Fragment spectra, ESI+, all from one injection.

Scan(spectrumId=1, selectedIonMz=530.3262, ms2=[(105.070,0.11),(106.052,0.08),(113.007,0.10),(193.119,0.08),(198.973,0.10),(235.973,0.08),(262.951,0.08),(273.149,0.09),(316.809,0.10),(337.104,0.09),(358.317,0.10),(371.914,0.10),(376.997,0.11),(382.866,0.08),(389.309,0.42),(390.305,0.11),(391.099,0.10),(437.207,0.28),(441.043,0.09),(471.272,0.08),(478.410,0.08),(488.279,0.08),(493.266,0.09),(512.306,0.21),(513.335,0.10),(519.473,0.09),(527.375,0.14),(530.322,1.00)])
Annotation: Tentative composition C27H49NO7P+. This scan alone may not settle the call. Observed at 7.6 min.

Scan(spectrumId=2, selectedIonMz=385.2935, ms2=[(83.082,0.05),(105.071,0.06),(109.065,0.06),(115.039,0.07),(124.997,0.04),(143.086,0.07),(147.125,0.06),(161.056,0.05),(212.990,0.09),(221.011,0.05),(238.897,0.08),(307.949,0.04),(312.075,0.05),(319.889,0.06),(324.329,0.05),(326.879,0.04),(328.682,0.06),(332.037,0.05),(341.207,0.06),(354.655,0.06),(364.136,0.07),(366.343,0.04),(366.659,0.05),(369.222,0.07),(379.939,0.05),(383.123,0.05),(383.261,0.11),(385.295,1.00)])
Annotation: Formula: undetermined. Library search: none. Observed at 8.3 min.

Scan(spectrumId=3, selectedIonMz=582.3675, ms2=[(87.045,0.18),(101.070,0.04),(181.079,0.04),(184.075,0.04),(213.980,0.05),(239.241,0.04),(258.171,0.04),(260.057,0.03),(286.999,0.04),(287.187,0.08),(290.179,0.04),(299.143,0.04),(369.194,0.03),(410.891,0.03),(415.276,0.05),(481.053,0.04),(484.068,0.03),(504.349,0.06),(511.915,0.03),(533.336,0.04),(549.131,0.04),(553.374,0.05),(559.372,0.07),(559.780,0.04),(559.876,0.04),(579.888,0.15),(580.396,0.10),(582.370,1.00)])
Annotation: Formula: undetermined. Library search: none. Observed at 10.6 min.

Scan(spectrumId=4, selectedIonMz=813.6802, ms2=[(146.982,0.03),(151.149,0.02),(164.995,0.03),(184.073,1.00,"C5H15NO4P+"),(185.076,0.03),(339.300,0.02),(341.307,0.02),(376.278,0.03),(605.541,0.02),(627.542,0.03),(751.520,0.04),(752.535,0.02),(810.510,0.04),(810.545,0.04),(810.603,0.16),(811.606,0.06),(813.686,0.22,"C47H94N2O6P+ precursor")])
Annotation: Ion C47H94N2O6P+, likely [M+H]+ of C47H93N2O6P; structure open. Class: Sphingolipids. Estimated probability 0.90. Observed at 10.8 min.

Scan(spectrumId=5, selectedIonMz=814.6300, ms2=[(86.095,0.05,"C5H12N+"),(124.998,0.05),(146.981,0.03),(184.073,1.00,"C5H15NO4P+"),(185.077,0.08),(186.076,0.03),(627.539,0.05),(628.534,0.02),(632.562,0.03),(810.584,0.04),(811.597,0.10),(812.544,0.02),(812.621,0.02)])
Annotation: Ion C46H89NO8P+, likely [M+H]+ of C46H88NO8P; structure open. Estimated probability 0.88. Observed at 11.3 min.

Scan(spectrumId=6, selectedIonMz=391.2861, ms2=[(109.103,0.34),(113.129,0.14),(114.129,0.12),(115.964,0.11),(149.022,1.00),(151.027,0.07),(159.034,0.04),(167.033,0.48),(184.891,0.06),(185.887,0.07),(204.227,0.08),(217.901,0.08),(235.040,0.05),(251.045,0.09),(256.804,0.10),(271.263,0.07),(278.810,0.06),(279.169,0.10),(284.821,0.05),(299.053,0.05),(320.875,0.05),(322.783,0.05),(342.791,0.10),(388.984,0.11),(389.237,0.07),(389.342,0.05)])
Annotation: Tentative composition C24H39O4+. Observed at 11.4 min.

Scan(spectrumId=7, selectedIonMz=721.5884, ms2=[(86.096,0.02),(111.116,0.03),(124.999,0.03),(184.074,1.00,"C5H15NO4P+"),(185.075,0.05),(186.076,0.03),(239.234,0.02),(252.266,0.04),(253.269,0.03),(264.271,0.21),(265.271,0.17),(266.273,0.06),(282.281,0.06),(507.499,0.03),(508.277,0.02),(518.501,0.03),(519.489,0.04,"C31H68O3P+"),(520.502,0.05),(537.503,0.03),(538.508,0.07),(577.519,0.61),(578.524,0.28),(579.517,0.06),(699.552,0.02),(700.563,0.17),(718.536,0.25),(719.540,0.11),(721.586,0.37,"C39H82N2O7P+ precursor")])
Annotation: Ion C39H82N2O7P+, likely [M+H]+ of C39H81N2O7P; structure open. This scan alone may not settle the call. Estimated probability 0.78. Observed at 12.1 min.

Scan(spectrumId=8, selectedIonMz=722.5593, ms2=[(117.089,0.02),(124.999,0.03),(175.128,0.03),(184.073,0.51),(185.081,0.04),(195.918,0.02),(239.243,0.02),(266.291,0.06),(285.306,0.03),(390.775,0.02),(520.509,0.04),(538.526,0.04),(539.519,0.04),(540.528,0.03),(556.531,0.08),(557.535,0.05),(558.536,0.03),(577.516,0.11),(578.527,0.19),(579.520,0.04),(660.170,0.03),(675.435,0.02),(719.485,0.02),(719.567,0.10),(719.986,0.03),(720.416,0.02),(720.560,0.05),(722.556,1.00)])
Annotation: Tentatively the lipid PC 31:0 (C39H78NO8P, [M+H]+). The selected precursor is its M+2 isotope peak. Estimated probability 0.56. Observed at 12.4 min.

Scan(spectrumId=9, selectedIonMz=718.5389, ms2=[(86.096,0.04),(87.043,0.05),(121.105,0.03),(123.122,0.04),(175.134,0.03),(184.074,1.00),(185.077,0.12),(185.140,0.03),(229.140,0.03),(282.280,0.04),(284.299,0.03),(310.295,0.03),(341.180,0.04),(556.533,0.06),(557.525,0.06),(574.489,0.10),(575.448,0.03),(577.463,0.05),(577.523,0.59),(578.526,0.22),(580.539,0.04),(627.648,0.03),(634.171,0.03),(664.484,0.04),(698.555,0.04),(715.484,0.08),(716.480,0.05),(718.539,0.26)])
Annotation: Ion formula C39H77NO8P+; adduct and structure open. Observed at 12.5 min.

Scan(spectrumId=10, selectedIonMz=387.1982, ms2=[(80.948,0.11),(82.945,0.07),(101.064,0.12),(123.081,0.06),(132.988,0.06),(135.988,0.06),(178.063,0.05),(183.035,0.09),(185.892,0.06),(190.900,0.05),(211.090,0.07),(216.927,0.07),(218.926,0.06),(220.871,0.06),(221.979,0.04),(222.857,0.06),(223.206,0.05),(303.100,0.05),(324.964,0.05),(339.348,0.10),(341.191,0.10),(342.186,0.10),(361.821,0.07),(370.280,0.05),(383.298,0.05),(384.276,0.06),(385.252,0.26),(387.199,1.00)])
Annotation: Losses from the precursor: CH2O2 to 341.191. Formula: undetermined. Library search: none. Observed at 13.2 min.

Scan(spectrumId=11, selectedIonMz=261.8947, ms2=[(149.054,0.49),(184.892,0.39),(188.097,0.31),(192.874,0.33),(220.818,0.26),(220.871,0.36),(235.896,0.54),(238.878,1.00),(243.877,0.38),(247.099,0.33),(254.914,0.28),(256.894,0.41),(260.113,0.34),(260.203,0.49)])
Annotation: Reads as inorganic or metal-containing ion. Estimated probability 0.65. Observed at 13.4 min.

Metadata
Species: Mus musculus
Instrument: maXis
Study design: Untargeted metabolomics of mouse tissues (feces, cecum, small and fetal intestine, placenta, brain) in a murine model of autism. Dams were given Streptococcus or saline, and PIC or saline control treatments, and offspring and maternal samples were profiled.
This injection: material: fetal intestine
Title: CalTech murine model autism study
MassIVE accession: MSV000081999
